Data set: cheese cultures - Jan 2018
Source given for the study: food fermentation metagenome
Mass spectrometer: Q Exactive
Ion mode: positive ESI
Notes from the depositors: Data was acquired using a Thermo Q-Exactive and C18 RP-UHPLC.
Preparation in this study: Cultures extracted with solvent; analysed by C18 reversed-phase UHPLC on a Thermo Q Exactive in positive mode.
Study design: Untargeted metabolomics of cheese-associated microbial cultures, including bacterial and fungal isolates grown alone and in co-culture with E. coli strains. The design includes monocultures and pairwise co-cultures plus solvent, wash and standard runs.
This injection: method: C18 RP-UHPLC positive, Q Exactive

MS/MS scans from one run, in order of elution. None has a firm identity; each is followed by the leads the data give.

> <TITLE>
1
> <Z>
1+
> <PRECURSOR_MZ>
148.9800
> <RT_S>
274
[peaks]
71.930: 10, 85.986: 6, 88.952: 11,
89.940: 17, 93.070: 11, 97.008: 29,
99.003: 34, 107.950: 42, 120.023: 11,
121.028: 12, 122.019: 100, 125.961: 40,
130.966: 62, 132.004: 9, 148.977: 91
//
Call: Likely inorganic or metal-containing ion.

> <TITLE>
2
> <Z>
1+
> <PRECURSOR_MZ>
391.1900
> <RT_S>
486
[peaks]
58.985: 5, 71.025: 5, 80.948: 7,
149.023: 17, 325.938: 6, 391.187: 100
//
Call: Best ion formula, uncertain: C25H27O4+.

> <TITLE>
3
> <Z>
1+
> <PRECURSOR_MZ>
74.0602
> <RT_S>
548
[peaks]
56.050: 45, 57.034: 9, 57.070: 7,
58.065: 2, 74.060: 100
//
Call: Best ion formula, uncertain: C3H8NO+.
Assigned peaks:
- 56.050 = C3H6N+ (loss of H2O)
- 57.034 = C3H5O+ (loss of NH3)
- 74.060 = precursor
Possible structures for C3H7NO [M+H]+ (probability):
- 2-aminoprop-2-en-1-ol, C=C(N)CO (0.15)
- N-Methylacetamide, CNC(C)=O (0.11)
- Propanamide, CCC(N)=O (0.09)
- 3-aminoprop-2-en-1-ol, NC=CCO (0.08)
- Aminoacetone, CC(=O)CN (0.07)
- not listed (0.50)
